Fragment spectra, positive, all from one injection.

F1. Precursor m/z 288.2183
97.065	14	C6H9O+
99.044	9	C5H7O2+
109.101	16	C8H13+
111.081	14	C7H11O+
113.060	13	C6H9O2+
123.081	13
149.133	14	C11H17+
176.131	10
179.107	8
225.185	9	C14H25O2+
244.182	10
253.180	9	C15H25O3+
271.191	8	C15H27O4+
288.219	100	C15H30NO4+ (precursor)
Result: Ion C15H30NO4+, likely [M+NH4]+ of C15H26O4; structure open. A better scan would help confirm this. Observed at 477 s.

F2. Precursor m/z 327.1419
80.948	19
97.065	14	C6H9O+
111.081	12	C7H11O+
121.062	43	C6H10NaO+
123.042	90	C5H8NaO2+
123.080	16
125.021	19	C4H6NaO3+
137.058	100	C6H10NaO2+
139.073	14	C6H12NaO2+
179.068	15	C8H12NaO3+
197.079	89	C8H14NaO4+
237.109	12
253.105	26	C11H18NaO5+
327.142	57	C14H24NaO7+ (precursor)
Result: Ion C14H24NaO7+, likely [M+Na]+ of C14H24O7; structure open. Observed at 482 s.

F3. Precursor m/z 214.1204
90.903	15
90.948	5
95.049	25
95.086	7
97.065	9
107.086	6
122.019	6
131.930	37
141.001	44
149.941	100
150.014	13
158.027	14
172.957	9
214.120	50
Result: The ion is C12H17NNaO+. This ion alone may not settle the call. Some main peaks are unassigned, so the spectrum may be mixed. Observed at 471 s.

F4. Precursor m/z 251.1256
80.948	5
83.049	4	C5H7O+
121.101	3	C9H13+
123.080	5
145.101	3	C11H13+
149.096	3
177.091	3	C11H13O2+
191.106	5	C12H15O2+
193.084	78	C9H14NaO3+
204.958	4
205.122	4
233.116	4
233.155	4
251.126	100	C12H20NaO4+ (precursor)
Result: Best ion formula, uncertain: C12H20NaO4+. Observed at 471 s.

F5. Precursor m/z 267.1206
80.948	10
109.065	13	C7H9O+
121.101	11	C9H13+
123.041	12	C5H8NaO2+
123.081	19
169.086	10	C9H13O3+
179.068	11	C8H12NaO3+
179.105	12	C9H16NaO2+
193.084	13	C9H14NaO3+
207.138	8
209.079	26	C9H14NaO4+
209.117	7	C12H17O3+
235.133	8
267.120	100	C12H20NaO5+ (precursor)
Result: Ion C12H20NaO5+, likely [M+Na]+ of C12H20O5; structure open. Observed at 469 s.

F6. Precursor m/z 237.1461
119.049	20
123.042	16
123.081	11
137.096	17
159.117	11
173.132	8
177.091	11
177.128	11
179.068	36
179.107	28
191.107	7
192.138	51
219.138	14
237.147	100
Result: Best ion formula, uncertain: C12H22NaO3+. This spectrum alone may not be enough to confirm it. Observed at 469 s.

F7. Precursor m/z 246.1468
83.086	13	C6H11+
101.060	24	C5H9O2+
109.065	67	C7H9O+
123.080	26
123.117	18	C9H15+
141.091	11	C8H13O2+
147.117	37	C11H15+
151.112	27	C10H15O+
169.086	80
193.123	36	C12H17O2+
211.133	40
229.107	10
229.143	12	C13H20NNaO+•
246.147	100	C13H21NNaO2+ (precursor)
Result: Best ion formula, uncertain: C13H21NNaO2+. Observed at 483 s.

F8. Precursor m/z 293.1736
91.039	9	C3H7O3+
123.042	6	C5H8NaO2+
123.081	5
137.096	3	C9H13O+
158.081	9
163.073	4	C8H12NaO2+
179.068	4	C8H12NaO3+
205.085	4	C10H14NaO3+
205.156	4	C12H22NaO+
233.115	6	C12H18NaO3+
235.095	22	C11H16NaO4+
235.131	5	C12H20NaO3+
275.164	8
293.173	100	C15H26NaO4+ (precursor)
Result: Best ion formula, uncertain: C15H26NaO4+. A better scan would help confirm this. Observed at 478 s.

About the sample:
Source given for the study: environmental samples
MS platform: Q Exactive
Material: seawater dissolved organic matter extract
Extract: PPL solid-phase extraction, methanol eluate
Time: initial
Setting: dark incubation experiment
Title: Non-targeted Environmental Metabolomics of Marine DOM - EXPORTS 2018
